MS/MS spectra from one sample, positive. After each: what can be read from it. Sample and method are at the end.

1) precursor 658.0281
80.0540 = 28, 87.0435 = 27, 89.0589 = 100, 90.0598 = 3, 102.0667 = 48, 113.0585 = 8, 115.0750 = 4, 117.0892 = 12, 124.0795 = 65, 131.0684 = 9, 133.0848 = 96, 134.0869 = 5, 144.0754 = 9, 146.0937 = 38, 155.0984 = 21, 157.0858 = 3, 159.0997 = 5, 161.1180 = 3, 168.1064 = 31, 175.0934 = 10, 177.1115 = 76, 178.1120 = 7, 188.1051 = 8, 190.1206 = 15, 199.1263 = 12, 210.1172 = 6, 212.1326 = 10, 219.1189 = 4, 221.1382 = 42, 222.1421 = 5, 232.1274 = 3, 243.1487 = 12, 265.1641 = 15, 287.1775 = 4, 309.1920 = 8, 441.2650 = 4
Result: Fragments with one fitting formula: 89.0589 C4H9O2+, 87.0435 C4H7O2+. Commonly read as 89.0589 (polyethylene glycol unit), though other structures fit. Eluted at 4.7 min.

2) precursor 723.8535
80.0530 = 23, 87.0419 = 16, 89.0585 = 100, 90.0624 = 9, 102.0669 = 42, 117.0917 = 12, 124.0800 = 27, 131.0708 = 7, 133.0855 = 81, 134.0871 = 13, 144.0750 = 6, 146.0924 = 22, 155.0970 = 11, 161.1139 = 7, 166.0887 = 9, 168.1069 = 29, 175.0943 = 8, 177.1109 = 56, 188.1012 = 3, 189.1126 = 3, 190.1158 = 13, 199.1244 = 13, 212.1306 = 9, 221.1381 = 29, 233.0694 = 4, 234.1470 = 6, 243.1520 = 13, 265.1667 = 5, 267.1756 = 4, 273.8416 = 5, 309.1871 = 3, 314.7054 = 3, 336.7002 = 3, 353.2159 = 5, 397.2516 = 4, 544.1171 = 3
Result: Fragments with one fitting formula: 131.0708 C6H11O3+, 117.0917 C6H13O2+. Eluted at 4.7 min.

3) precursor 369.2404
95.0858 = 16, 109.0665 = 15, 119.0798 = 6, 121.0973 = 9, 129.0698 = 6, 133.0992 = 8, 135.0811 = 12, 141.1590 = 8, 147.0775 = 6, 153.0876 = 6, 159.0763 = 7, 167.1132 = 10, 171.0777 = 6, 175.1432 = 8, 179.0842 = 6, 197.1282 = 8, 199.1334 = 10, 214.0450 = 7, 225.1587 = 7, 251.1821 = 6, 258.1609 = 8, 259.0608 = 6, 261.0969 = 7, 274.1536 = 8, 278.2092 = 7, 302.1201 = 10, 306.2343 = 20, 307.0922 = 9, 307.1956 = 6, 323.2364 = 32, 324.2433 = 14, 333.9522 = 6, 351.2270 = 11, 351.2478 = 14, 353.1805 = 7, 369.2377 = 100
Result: Fragments with one fitting formula: 135.0811 C9H11O+, 129.0698 C10H9+, 95.0858 C7H11+. Eluted at 4.8 min.

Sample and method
Sample origin: Homo sapiens
MS platform: maXis impact HD
Material: stool (fecal swab)
Method: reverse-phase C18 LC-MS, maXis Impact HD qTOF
Extract: 90% ethanol-water
Project: American Gut Phase 1 - Metabolomics
Repository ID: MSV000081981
